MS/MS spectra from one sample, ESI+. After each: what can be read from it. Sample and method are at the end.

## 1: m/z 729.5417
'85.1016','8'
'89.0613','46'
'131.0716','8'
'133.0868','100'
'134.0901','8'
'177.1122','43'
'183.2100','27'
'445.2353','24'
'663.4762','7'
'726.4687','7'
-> Tentative composition C37H77O13+. Another ion of the same compound would help confirm this. Retention 7.5 min.
Peaks: 663.4762 C35H67O11+ | 183.2100 C13H27+ | 177.1122 C8H17O4+ | 133.0868 C6H13O3+ | 131.0716 C6H11O3+ | 89.0613 C4H9O2+ | 85.1016 C6H13+

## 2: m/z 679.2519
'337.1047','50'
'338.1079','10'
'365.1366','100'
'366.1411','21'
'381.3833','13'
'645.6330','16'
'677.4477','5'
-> Formula: undetermined. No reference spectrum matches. Retention 9.1 min.

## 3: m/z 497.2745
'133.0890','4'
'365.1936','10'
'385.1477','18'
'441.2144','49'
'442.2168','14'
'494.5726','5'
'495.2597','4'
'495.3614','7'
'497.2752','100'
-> The ion is C28H43NaO4P+. Another ion of the same compound would help confirm this. Retention 8.2 min.

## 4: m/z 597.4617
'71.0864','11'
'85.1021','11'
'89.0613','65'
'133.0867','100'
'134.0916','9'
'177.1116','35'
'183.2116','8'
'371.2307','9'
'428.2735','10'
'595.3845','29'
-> Likely formula C31H64O10 ([M+H]+, ion C31H65O10+). A better scan would help confirm this. Retention 7.3 min.
Peaks: 371.2307 C16H35O9+ | 183.2116 C13H27+ | 177.1116 C8H17O4+ | 133.0867 C6H13O3+ | 89.0613 C4H9O2+ | 85.1021 C6H13+ | 71.0864 C5H11+
Possible structures for C31H64O10 [M+H]+ (probability): CCCCCCCCCCCCCOCCOCCOCCOCCOCCOCCOCCOCCOCCO, p=21% | CC(C)CCCCCCCCCCOCCOCCOCCOCCOCCOCCOCCOCCOCCO, p=3% | CCCCCCCCCCC(C)COCCOCCOCCOCCOCCOCCOCCOCCOCCO, p=3% | something else, p=73%

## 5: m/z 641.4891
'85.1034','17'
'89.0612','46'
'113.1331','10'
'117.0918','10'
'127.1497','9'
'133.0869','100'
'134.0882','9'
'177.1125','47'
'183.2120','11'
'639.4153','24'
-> Likely formula C33H68O11 ([M+H]+, ion C33H69O11+). A better scan would help confirm this. Retention 7.3 min.
Peaks: 183.2120 C13H27+ | 177.1125 C8H17O4+ | 133.0869 C6H13O3+ | 127.1497 C9H19+ | 117.0918 C6H13O2+ | 113.1331 C8H17+ | 89.0612 C4H9O2+
Possible structures for C33H68O11 [M+H]+ (probability): C13-Alcohol-10-ethoxylate, CCCCCCCCCCCCCOCCOCCOCCOCCOCCOCCOCCOCCOCCOCCO, p=27% | something else, p=73%

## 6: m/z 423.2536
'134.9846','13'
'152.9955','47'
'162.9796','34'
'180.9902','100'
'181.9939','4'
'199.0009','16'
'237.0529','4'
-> Tentative composition C20H40O7P+. A better scan would help confirm this. Retention 7.6 min.
Peaks: 237.0529 C8H14O6P+ | 180.9902 C4H6O6P+ | 162.9796 C4H4O5P+ | 152.9955 C3H6O5P+ | 134.9846 C3H4O4P+
Possible structures for C20H39O7P [M+H]+ (probability): dibutyl 2-dibutoxyphosphorylbutanedioate, CCCCOC(=O)CC(C(=O)OCCCC)P(=O)(OCCCC)OCCCC, p=33% | something else, p=67%

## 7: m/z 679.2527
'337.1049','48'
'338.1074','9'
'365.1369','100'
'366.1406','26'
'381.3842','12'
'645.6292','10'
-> Formula: undetermined. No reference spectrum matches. Retention 9.1 min.

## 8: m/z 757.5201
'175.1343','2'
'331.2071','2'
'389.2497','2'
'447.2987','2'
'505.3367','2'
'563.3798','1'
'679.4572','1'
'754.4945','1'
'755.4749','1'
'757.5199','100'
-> Tentative composition C42H75N2NaO6P+. Another ion of the same compound would help confirm this. Retention 9.4 min.

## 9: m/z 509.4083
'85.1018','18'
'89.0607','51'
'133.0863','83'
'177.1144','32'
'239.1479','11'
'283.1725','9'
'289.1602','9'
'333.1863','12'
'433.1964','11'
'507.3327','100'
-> Tentative composition C27H57O8+. Retention 7.3 min.
Peaks: 283.1725 C12H27O7+ | 239.1479 C10H23O6+ | 85.1018 C6H13+
Possible structures for C27H56O8 [M+H]+ (probability): CCCCCCCCCCCCCOCCOCCOCCOCCOCCOCCOCCO, p=21% | CC(C)CCCCCCCCCCOCCOCCOCCOCCOCCOCCOCCO, p=4% | something else, p=75%

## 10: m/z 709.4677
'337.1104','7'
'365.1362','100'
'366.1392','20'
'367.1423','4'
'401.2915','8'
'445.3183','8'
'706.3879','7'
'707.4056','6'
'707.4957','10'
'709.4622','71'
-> Formula candidates: C43H65O8+ (score 0.20, explains 72%). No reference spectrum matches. Retention 8.6 min.

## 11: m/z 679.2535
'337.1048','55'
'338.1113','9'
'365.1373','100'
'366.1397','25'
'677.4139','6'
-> Formula candidates: C40H39O10+ (score 0.10, explains 91%). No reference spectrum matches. Retention 9.7 min.

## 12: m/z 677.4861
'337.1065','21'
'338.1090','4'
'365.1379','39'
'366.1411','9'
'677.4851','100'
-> Tentative composition C34H70NaO11+. Another ion of the same compound would help confirm this. Retention 7.8 min.

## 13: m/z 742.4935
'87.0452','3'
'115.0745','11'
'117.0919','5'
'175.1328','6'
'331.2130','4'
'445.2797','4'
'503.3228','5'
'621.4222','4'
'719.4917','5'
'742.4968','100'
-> Fragments with one fitting formula: 87.0452 C4H7O2+. Formula candidates: C43H68NO9+ (score 0.11, explains 81%). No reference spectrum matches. Retention 9.5 min.

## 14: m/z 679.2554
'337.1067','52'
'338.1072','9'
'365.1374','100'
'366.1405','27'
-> Formula candidates: C40H39O10+ (score 0.21, explains 81%); C33H43O15+ (score 0.09, explains 81%). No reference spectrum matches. Retention 8.5 min.

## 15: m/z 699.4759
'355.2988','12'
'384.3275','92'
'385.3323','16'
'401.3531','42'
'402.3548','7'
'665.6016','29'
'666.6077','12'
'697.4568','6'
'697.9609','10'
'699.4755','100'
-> A weak lead: PC 30:4, C38H68NO8P, [M+H]+. What was isolated is the M+1 isotope of that ion. Retention 9.1 min.

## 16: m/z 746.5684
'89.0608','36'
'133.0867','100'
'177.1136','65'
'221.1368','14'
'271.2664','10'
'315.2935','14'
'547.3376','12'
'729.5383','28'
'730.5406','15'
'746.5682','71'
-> Tentative composition C37H80NO13+. A better scan would help confirm this. Retention 7.3 min.
Peaks: 746.5682 precursor | 730.5406 C36H76NO13+ | 729.5383 C37H77O13+ | 547.3376 C24H51O13+ | 271.2664 C17H35O2+ | 221.1368 C10H21O5+ | 177.1136 C8H17O4+ | 133.0867 C6H13O3+ | 89.0608 C4H9O2+
Possible structures for C37H76O13 [M+NH4]+ (probability): CCCCCCCCCCCCCOCCOCCOCCOCCOCCOCCOCCOCCOCCOCCOCCOCCO, p=24% | something else, p=76%

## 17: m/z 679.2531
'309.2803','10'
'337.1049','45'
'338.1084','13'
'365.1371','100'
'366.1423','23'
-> Formula candidates: C40H39O10+ (score 0.13, explains 90%). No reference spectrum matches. Retention 8.4 min.

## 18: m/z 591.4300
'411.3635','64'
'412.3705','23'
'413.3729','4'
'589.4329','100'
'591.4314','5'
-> The ion is C35H59O7+. A better scan would help confirm this. Retention 8.0 min.

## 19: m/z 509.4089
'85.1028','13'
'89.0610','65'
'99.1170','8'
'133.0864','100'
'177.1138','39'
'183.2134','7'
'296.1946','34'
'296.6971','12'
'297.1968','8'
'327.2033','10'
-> Likely formula C27H56O8 ([M+H]+, ion C27H57O8+). A better scan would help confirm this. Retention 7.4 min.
Peaks: 327.2033 C14H31O8+ | 99.1170 C7H15+ | 85.1028 C6H13+
Possible structures for C27H56O8 [M+H]+ (probability): CCCCCCCCCCCCCOCCOCCOCCOCCOCCOCCOCCO, p=10% | CC(C)CCCCCCCCCCOCCOCCOCCOCCOCCOCCOCCO, p=8% | something else, p=82%

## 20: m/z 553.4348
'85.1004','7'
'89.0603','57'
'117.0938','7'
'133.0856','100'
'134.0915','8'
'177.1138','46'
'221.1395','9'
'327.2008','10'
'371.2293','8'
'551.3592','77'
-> Likely formula C29H60O9 ([M+H]+, ion C29H61O9+). Likely class: Organooxygen compounds. A better scan would help confirm this. Retention 7.3 min.
Peaks: 371.2293 C16H35O9+ | 327.2008 C14H31O8+ | 221.1395 C10H21O5+ | 177.1138 C8H17O4+ | 133.0856 C6H13O3+ | 89.0603 C4H9O2+ | 85.1004 C6H13+
Possible structures for C29H60O9 [M+H]+ (probability): CCCCCCCCCCCCCOCCOCCOCCOCCOCCOCCOCCOCCO, p=19% | something else, p=81%

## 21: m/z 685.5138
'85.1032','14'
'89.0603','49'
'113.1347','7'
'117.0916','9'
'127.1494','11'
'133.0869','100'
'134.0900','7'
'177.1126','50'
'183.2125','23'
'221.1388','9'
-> [M+H]+ of C35H72O12; a weak lead is CCCCCCCCCCCCCOCCOCCOCCOCCOCCOCCOCCOCCOCCOCCOCCO or something close to it. Retention 7.4 min.
Peaks: 221.1388 C10H21O5+ | 183.2125 C13H27+ | 177.1126 C8H17O4+ | 133.0869 C6H13O3+ | 127.1494 C9H19+ | 117.0916 C6H13O2+ | 89.0603 C4H9O2+ | 85.1032 C6H13+
Possible structures for C35H72O12 [M+H]+ (probability): CCCCCCCCCCCCCOCCOCCOCCOCCOCCOCCOCCOCCOCCOCCOCCO, p=42% | CC(C)CCCCCCCCCCOCCOCCOCCOCCOCCOCCOCCOCCOCCOCCOCCO, p=5% | something else, p=53%

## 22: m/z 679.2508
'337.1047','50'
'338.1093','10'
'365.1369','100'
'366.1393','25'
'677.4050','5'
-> Formula candidates: C38H40NaO10+ (score 0.10, explains 87%); C40H39O10+ (score 0.09, explains 87%). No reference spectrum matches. Retention 10.2 min.

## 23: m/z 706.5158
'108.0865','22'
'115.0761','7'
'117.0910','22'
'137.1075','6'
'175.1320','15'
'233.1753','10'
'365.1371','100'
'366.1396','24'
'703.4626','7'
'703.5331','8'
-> Tentative composition C41H73NO6P+. Another ion of the same compound would help confirm this. Retention 9.1 min.

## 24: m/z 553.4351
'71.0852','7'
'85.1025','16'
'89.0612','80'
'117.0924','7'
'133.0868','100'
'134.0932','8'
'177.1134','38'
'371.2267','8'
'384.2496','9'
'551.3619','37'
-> Likely formula C29H60O9 ([M+H]+, ion C29H61O9+). A better scan would help confirm this. Retention 7.3 min.
Peaks: 371.2267 C16H35O9+ | 177.1134 C8H17O4+ | 133.0868 C6H13O3+ | 117.0924 C6H13O2+ | 89.0612 C4H9O2+ | 85.1025 C6H13+ | 71.0852 C5H11+
Possible structures for C29H60O9 [M+H]+ (probability): CCCCCCCCCCCCCOCCOCCOCCOCCOCCOCCOCCOCCO, p=19% | something else, p=81%

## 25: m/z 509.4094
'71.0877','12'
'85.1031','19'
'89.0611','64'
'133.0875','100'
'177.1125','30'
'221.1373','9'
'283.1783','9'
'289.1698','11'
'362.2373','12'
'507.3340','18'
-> Tentative composition C27H57O8+. Retention 7.4 min.
Peaks: 283.1783 C12H27O7+ | 85.1031 C6H13+
Possible structures for C27H56O8 [M+H]+ (probability): CCCCCCCCCCCCCOCCOCCOCCOCCOCCOCCOCCO, p=21% | CC(C)CCCCCCCCCCOCCOCCOCCOCCOCCOCCOCCO, p=4% | something else, p=75%

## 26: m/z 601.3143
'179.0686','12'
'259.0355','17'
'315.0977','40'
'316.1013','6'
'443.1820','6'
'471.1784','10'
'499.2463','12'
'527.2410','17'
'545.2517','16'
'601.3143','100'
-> Likely formula C28H51O10P ([M+Na]+, ion C28H51NaO10P+). A better scan would help confirm this. Retention 8.2 min.
Peaks: 601.3143 precursor | 545.2517 C24H43NaO10P+ | 527.2410 C24H41NaO9P+ | 471.1784 C20H33NaO9P+ | 443.1820 C19H33NaO8P+

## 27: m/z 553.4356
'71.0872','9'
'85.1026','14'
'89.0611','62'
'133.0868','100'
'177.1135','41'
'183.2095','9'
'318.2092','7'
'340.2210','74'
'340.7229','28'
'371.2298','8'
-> Likely formula C29H60O9 ([M+H]+, ion C29H61O9+). A better scan would help confirm this. Retention 7.4 min.
Peaks: 371.2298 C16H35O9+ | 183.2095 C13H27+ | 177.1135 C8H17O4+ | 133.0868 C6H13O3+ | 89.0611 C4H9O2+ | 85.1026 C6H13+ | 71.0872 C5H11+
Possible structures for C29H60O9 [M+H]+ (probability): CCCCCCCCCCCCCOCCOCCOCCOCCOCCOCCOCCOCCO, p=19% | something else, p=81%

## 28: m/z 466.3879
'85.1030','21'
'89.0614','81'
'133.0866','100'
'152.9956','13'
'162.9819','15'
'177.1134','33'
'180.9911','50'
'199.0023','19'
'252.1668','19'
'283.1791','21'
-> Fragments with one fitting formula: 89.0614 C4H9O2+, 85.1030 C6H13+. Often a marker: 89.0614 (polyethylene glycol unit); isomers are possible. Formula: undetermined. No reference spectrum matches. Retention 7.5 min.

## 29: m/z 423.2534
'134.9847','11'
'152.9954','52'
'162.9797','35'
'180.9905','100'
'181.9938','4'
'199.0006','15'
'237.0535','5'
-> Tentative composition C20H40O7P+. A better scan would help confirm this. Retention 7.5 min.
Peaks: 237.0535 C8H14O6P+ | 180.9905 C4H6O6P+ | 162.9797 C4H4O5P+ | 152.9954 C3H6O5P+ | 134.9847 C3H4O4P+
Possible structures for C20H39O7P [M+H]+ (probability): dibutyl 2-dibutoxyphosphorylbutanedioate, CCCCOC(=O)CC(C(=O)OCCCC)P(=O)(OCCCC)OCCCC, p=33% | something else, p=67%

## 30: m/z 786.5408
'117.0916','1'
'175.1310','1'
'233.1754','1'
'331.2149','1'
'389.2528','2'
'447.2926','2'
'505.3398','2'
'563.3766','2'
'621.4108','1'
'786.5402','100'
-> Likely the lipid PC O-36:6 (C44H78NO7P, [M+Na]+). Another ion of the same compound would help confirm this. Retention 9.6 min.
Peaks: 786.5402 precursor | 233.1754 C12H25O4+ | 117.0916 C6H13O2+

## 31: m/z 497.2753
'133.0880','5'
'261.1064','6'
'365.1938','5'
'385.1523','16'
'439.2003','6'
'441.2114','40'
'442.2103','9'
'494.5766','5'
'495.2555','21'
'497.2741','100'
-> Tentative composition C24H41N4O5S+. A better scan would help confirm this. Retention 8.1 min.

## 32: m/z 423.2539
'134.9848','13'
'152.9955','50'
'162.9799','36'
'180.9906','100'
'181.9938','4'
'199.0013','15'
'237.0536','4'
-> Tentatively dibutyl 2-dibutoxyphosphorylbutanedioate, CCCCOC(=O)CC(C(=O)OCCCC)P(=O)(OCCCC)OCCCC (C20H39O7P, [M+H]+). A better scan would help confirm this. Retention 7.5 min.
Peaks: 237.0536 C8H14O6P+ | 180.9906 C4H6O6P+ | 162.9799 C4H4O5P+ | 152.9955 C3H6O5P+ | 134.9848 C3H4O4P+
Possible structures for C20H39O7P [M+H]+ (probability): dibutyl 2-dibutoxyphosphorylbutanedioate, CCCCOC(=O)CC(C(=O)OCCCC)P(=O)(OCCCC)OCCCC, p=57% | something else, p=43%

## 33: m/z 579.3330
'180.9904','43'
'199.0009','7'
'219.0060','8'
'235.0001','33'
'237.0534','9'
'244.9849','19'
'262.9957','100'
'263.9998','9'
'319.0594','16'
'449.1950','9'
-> Likely formula C28H51O10P ([M+H]+, ion C28H52O10P+). A better scan would help confirm this. Retention 8.2 min.
Peaks: 449.1950 C20H34O9P+ | 244.9849 C8H6O7P+ | 235.0001 C7H8O7P+ | 180.9904 C4H6O6P+
Possible structures for C28H51O10P [M+H]+ (probability): CCCCOC(=O)CC(C(=O)OCCCC)P(=O)(OCCCC)C(CC(=O)OCCCC)C(=O)OCCCC (in silico), p=13% | something else, p=87%

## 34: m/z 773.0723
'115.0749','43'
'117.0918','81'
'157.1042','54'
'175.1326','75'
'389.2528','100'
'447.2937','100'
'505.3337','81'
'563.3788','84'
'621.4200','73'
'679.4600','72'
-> Formula: undetermined. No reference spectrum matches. Retention 9.6 min.

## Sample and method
Sample origin: Homo sapiens
Mass spectrometer: maXis
Preparation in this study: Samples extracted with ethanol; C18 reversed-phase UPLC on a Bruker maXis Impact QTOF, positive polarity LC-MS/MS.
Clinical group: healthy late preterm infant
Method: C18 RP-UPLC maXis Impact positive mode
Material: skin swab
MassIVE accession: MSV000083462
